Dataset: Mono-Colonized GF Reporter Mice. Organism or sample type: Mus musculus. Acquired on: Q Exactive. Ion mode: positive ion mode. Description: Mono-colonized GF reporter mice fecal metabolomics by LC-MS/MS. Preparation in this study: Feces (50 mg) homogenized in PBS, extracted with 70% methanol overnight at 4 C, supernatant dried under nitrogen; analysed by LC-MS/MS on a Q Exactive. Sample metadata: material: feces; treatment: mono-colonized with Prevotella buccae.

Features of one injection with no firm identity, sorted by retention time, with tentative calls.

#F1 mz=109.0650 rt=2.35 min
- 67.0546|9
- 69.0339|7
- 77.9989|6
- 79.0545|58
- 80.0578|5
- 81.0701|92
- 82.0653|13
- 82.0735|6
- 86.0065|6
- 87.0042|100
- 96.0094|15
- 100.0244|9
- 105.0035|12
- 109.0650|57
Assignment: The ion is C7H9O+. A better scan would help confirm this. Confidence 0.98.
Chance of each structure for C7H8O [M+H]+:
0.06 Benzyl alcohol, OCc1ccccc1
0.04 2-propenylfuran, CC=Cc1ccco1
0.90 not listed
Peak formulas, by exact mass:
m/z 67.0546 C5H7+ (C2H2O lost)
m/z 69.0339 C4H5O+ (C3H4 lost)
m/z 79.0545 C6H7+ (CH2O lost)
m/z 81.0701 C6H9+ (CO lost)
m/z 109.0650 C7H9O+ precursor

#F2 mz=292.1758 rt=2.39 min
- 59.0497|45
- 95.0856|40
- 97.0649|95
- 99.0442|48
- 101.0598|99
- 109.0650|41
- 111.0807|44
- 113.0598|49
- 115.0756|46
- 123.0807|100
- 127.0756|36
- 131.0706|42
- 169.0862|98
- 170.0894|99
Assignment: Tentative composition C13H26NO6+. Confidence 0.60.
Peak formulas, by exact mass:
m/z 59.0497 C3H7O+
m/z 95.0856 C7H11+
m/z 97.0649 C6H9O+
m/z 99.0442 C5H7O2+
m/z 101.0598 C5H9O2+
m/z 109.0650 C7H9O+
m/z 111.0807 C7H11O+
m/z 113.0598 C6H9O2+
m/z 115.0756 C6H11O2+
m/z 127.0756 C7H11O2+
m/z 131.0706 C6H11O3+

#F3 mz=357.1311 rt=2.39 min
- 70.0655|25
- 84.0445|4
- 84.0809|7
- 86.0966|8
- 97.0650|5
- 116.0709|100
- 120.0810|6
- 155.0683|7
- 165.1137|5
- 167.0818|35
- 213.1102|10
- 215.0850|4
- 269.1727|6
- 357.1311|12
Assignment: Fragments with one fitting formula: 167.0818 C8H11N2O2+, 165.1137 C8H13N4+, 120.0810 C8H10N+, 116.0709 C5H10NO2+, 86.0966 C5H12N+, 84.0809 C5H10N+, 70.0655 C4H8N+. Candidate ion formulas, none certain: C16H17N6O4+ (87% of fragment height). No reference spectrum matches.
